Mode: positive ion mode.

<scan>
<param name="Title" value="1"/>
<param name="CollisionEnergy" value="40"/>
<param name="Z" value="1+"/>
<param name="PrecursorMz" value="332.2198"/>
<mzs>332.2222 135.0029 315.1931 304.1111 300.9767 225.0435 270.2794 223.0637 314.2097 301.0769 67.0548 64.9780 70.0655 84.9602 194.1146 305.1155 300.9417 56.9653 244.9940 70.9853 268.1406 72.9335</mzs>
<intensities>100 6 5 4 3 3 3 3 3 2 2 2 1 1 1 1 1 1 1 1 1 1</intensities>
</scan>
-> Reads as metal adduct ion. This scan alone may not settle the call. Confidence 0.80. Retention 422 s.

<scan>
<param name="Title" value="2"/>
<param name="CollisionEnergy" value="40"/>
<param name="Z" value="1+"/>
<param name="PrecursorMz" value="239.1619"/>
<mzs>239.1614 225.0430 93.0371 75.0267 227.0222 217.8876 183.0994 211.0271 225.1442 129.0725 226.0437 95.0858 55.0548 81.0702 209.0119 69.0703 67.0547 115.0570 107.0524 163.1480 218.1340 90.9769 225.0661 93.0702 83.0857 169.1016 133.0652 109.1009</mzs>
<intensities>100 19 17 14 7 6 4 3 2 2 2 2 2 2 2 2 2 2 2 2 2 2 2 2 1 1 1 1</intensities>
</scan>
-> Reads as siloxane background ion. This scan alone may not settle the call. Confidence 0.93. Retention 421 s.

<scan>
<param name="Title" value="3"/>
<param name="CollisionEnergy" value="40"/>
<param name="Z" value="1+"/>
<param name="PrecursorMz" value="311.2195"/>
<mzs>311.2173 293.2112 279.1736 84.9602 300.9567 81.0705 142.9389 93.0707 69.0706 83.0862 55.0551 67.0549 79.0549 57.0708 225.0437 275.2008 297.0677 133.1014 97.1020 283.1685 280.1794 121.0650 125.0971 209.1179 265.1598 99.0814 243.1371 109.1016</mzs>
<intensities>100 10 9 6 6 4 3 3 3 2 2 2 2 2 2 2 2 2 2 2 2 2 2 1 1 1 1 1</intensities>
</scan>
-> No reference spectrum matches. No confident formula. Small ions: 109.1016 C8H13+, 97.1020 C7H13+, 93.0707 C7H9+, 83.0862 C6H11+, 81.0705 C6H9+, 79.0549 C6H7+, 69.0706 C5H9+, 67.0549 C5H7+. The spectrum may be mixed. Retention 422 s.

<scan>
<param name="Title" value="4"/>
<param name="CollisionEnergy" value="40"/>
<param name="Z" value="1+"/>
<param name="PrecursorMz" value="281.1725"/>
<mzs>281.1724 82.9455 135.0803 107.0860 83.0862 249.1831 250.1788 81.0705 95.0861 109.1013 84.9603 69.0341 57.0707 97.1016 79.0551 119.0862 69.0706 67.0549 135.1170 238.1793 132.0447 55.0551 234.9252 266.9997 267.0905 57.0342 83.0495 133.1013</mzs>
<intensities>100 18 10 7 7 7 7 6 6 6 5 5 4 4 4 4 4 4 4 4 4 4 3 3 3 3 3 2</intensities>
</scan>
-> Best ion formula, uncertain: C14H26NaO4+. This spectrum alone may not be enough to confirm it. Confidence 0.73. The spectrum may be mixed. Retention 420 s.
Annotated peaks: 55.0551 C4H7+; 57.0342 C3H5O+; 57.0707 C4H9+; 67.0549 C5H7+; 69.0341 C4H5O+; 69.0706 C5H9+; 79.0551 C6H7+; 81.0705 C6H9+; 83.0495 C5H7O+; 83.0862 C6H11+; 95.0861 C7H11+; 97.1016 C7H13+; 107.0860 C8H11+; 109.1013 C8H13+; 119.0862 C9H11+; 133.1013 C10H13+; 135.0803 C9H11O+; 135.1170 C10H15+; 281.1724 C14H26NaO4+ (precursor)

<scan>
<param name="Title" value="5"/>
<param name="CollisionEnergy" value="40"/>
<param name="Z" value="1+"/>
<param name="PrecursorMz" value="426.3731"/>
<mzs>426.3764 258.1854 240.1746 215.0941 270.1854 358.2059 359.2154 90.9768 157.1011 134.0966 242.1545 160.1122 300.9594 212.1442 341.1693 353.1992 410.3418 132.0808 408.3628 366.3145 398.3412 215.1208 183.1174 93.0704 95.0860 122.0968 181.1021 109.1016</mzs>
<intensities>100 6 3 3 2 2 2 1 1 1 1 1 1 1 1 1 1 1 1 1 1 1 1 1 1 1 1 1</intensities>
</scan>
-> Best ion formula, uncertain: C29H48NO+. Confidence 0.76. Retention 422 s.
Annotated peaks: 93.0704 C7H9+; 95.0860 C7H11+; 109.1016 C8H13+; 122.0968 C8H12N+; 132.0808 C9H10N+; 134.0966 C9H12N+; 157.1011 C12H13+; 160.1122 C11H14N+; 181.1021 C14H13+; 183.1174 C14H15+; 212.1442 C15H18N+; 240.1746 C17H22N+; 242.1545 C16H20NO+; 258.1854 C17H24NO+; 270.1854 C18H24NO+; 398.3412 C27H44NO+ loss of C2H4; 408.3628 C29H46N+ loss of H2O; 410.3418 C28H44NO+ loss of CH4; 426.3764 C29H48NO+ (precursor)
Ranked candidates for C29H47NO [M+H]+: C=C(CCC(C)C1CCN=C2C3=C(CCC21C)C1(C)CCC(O)C(C)C1CC3)C(C)C, p=0.07; C=C(CCCC(C)C1CCN=C2C3=C(CCC21C)C1(C)CCC(O)CC1CC3)C(C)C (in silico), p=0.07; none of these, p=0.86

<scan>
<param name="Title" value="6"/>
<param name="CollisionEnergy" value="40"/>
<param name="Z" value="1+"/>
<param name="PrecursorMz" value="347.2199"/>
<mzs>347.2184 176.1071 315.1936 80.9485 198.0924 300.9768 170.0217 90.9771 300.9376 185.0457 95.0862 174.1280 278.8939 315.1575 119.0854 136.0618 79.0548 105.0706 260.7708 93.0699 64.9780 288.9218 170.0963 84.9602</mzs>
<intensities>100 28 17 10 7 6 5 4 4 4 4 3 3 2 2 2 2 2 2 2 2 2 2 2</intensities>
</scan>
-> Best ion formula, uncertain: C19H32NaO4+. Another ion of the same compound would help confirm this. The spectrum may be mixed. Retention 420 s.

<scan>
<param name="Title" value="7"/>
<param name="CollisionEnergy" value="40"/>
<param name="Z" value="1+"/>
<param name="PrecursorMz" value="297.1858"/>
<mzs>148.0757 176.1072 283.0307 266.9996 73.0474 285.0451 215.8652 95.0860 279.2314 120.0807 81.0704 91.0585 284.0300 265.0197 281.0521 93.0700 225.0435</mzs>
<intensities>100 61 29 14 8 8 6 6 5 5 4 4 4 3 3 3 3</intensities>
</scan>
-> Reads as magnesium adduct ion (MgC14H29N2OS+). This scan alone may not settle the call. Confidence 0.93. The spectrum may be mixed. Retention 422 s.

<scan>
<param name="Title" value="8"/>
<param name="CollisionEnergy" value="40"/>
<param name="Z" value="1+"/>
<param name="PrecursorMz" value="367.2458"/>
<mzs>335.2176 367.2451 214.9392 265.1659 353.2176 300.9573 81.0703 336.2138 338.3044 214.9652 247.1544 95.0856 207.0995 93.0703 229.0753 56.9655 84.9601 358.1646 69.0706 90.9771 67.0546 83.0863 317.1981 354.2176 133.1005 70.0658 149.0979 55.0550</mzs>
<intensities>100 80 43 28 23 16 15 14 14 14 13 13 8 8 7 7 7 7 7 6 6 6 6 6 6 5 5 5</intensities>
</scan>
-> Best ion formula, uncertain: C19H36NaO5+. Another ion of the same compound would help confirm this. The spectrum may be mixed. Retention 422 s.

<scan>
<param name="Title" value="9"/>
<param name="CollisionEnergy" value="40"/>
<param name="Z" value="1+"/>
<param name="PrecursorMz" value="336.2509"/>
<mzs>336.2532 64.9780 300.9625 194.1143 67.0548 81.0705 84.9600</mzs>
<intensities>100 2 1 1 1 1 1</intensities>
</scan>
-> Best ion formula, uncertain: C18H35NNaO3+. This scan alone may not settle the call. The spectrum may be mixed. Retention 421 s.

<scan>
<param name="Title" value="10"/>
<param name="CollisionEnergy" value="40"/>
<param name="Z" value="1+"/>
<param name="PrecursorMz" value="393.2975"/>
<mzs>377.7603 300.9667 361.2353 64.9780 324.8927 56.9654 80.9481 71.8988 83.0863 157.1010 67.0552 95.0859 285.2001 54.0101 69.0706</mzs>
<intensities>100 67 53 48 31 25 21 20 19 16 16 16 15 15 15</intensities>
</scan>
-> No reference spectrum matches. No confident formula. Small ions: 95.0859 C7H11+, 83.0863 C6H11+, 69.0706 C5H9+. The spectrum may be mixed. Retention 422 s.

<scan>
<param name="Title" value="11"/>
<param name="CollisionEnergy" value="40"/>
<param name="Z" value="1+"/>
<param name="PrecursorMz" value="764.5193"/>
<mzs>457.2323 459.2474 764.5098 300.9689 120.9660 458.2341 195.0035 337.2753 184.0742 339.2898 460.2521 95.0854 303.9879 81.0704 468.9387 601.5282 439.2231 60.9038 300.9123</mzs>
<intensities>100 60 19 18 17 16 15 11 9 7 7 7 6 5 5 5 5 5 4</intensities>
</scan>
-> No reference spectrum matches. No confident formula. Small ions: 95.0854 C7H11+, 81.0704 C6H9+. Retention 420 s.

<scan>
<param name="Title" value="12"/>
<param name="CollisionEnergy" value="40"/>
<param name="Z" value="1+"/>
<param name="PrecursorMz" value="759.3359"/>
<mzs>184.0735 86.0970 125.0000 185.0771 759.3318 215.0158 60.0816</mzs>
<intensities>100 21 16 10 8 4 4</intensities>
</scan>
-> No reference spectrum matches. Ranked ion formulas (unconfirmed): C42H48N4NaO8+ (96% of fragment height). Small ions: 86.0970 C5H12N+. The spectrum may be mixed. Retention 422 s.

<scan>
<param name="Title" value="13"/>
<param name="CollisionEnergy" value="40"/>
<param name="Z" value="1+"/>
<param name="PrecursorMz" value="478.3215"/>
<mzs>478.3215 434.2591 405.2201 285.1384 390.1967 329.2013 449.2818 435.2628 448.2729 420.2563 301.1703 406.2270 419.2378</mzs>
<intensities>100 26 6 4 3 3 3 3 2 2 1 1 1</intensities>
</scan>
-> Tentatively CCN=C1C=CC(=C(c2ccc(N(CC)CC)cc2)c2ccc(N(CC)CC)cc2)c2ccccc21 (C33H39N3, [M+H]+). Likely class: Benzene and substituted derivatives. Confidence 0.53. Retention 420 s.
Annotated peaks: 285.1384 C20H17N2+; 301.1703 C21H21N2+; 329.2013 C23H25N2+; 434.2591 C30H32N3+ loss of C3H8; 478.3215 C33H40N3+ (precursor)
Ranked candidates: CCN=C1C=CC(=C(c2ccc(N(CC)CC)cc2)c2ccc(N(CC)CC)cc2)c2ccccc21 as [M+H]+, p=0.53; cascade blue, CCNc1cc(C(=C2C=CC(=[N+](CC)CC)C=C2)c2ccc(N(CC)CC)cc2)cc2ccccc12 as [M]+, p=0.08; CCN=C1C=C(c2ccc(N(CC)CC)cc2)C(=Cc2ccc(N(CC)CC)cc2)c2ccccc21 as [M+H]+, p=0.06; none of these, p=0.33

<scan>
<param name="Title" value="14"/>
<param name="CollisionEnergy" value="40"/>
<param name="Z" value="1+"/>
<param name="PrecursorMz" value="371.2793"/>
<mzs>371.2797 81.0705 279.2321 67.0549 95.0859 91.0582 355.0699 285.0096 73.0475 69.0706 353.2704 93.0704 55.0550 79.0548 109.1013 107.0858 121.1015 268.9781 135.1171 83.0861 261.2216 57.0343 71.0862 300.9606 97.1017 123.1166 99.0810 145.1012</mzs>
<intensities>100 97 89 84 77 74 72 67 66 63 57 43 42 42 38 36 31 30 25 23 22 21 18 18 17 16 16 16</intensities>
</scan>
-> Probably MG 18:2;O, C21H38O5, as [M+H]+. Confidence 0.71. Retention 420 s.
Annotated peaks: 55.0550 C4H7+; 57.0343 C3H5O+; 67.0549 C5H7+; 69.0706 C5H9+; 71.0862 C5H11+; 79.0548 C6H7+; 81.0705 C6H9+; 83.0861 C6H11+; 93.0704 C7H9+; 95.0859 C7H11+; 97.1017 C7H13+; 99.0810 C6H11O+; 107.0858 C8H11+; 109.1013 C8H13+; 121.1015 C9H13+; 123.1166 C9H15+; 135.1171 C10H15+; 145.1012 C11H13+; 261.2216 C18H29O+; 279.2321 C18H31O2+ loss of C3H8O3; 353.2704 C21H37O4+ loss of H2O; 371.2797 C21H39O5+ (precursor)

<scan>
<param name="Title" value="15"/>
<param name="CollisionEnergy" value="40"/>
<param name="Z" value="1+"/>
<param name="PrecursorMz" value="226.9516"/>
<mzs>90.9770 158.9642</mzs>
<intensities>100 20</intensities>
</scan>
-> Reads as salt cluster ion (C3H3O6Na4+). This scan alone may not settle the call. Confidence 0.95. Retention 421 s.

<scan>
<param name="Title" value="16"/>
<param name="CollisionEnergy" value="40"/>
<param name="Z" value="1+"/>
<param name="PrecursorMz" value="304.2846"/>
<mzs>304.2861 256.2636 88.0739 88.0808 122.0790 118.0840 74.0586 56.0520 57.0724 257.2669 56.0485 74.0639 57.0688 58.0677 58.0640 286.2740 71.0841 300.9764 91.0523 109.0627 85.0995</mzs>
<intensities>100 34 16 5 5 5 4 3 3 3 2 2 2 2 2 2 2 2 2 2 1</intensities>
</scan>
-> Best ion formula, uncertain: C17H38NO3+. This scan alone may not settle the call. Retention 421 s.

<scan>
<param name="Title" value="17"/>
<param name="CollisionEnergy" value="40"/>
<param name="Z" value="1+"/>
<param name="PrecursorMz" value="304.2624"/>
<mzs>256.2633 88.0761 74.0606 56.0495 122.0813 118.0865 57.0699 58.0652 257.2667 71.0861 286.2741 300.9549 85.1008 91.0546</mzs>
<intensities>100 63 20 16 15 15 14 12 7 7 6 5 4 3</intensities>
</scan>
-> Best ion formula, uncertain: C18H35NNaO+. Another ion of the same compound would help confirm this. Confidence 0.55. The spectrum may be mixed. Retention 419 s.
Annotated peaks: 56.0495 C3H6N+; 57.0699 C4H9+; 58.0652 C3H8N+; 71.0861 C5H11+; 74.0606 C3H8NO+; 88.0761 C4H10NO+; 256.2633 C16H34NO+ loss of C2HNa

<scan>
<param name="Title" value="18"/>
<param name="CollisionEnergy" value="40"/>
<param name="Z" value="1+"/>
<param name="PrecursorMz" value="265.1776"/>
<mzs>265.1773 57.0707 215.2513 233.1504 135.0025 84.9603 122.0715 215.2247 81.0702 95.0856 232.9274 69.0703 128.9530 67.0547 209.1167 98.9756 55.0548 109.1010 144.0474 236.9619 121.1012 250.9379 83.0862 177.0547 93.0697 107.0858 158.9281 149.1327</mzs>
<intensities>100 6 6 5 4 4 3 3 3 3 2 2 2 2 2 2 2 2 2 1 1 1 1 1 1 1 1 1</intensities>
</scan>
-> Best ion formula, uncertain: C14H26NaO3+. Retention 420 s.

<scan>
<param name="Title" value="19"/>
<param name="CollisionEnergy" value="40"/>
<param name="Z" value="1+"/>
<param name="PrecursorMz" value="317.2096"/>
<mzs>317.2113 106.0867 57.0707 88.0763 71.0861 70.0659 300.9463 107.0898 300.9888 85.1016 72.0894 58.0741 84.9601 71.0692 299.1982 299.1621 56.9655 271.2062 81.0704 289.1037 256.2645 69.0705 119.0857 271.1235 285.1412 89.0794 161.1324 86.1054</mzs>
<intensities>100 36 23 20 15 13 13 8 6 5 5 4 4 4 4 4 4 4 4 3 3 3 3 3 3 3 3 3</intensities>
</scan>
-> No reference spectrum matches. No confident formula. Small ions: 161.1324 C12H17+, 119.0857 C9H11+, 106.0867 C4H12NO2+, 88.0763 C4H10NO+, 85.1016 C6H13+, 81.0704 C6H9+, 71.0861 C5H11+, 70.0659 C4H8N+, 69.0705 C5H9+. The spectrum may be mixed. Retention 422 s.

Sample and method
Organism or sample type: Triticum aestivum
Instrument: Thermo Q Exactive HF-X Orbitrap
Strain: Zhoumai 22
Method: positive polarity, C18
Material: grain
Extract: 80% methanol
This injection: chromatography: Reversed phase; Thermo Hypersil GOLD C18 (100 x 2.1mm, 1.9um); sample source: wheat grains
Title: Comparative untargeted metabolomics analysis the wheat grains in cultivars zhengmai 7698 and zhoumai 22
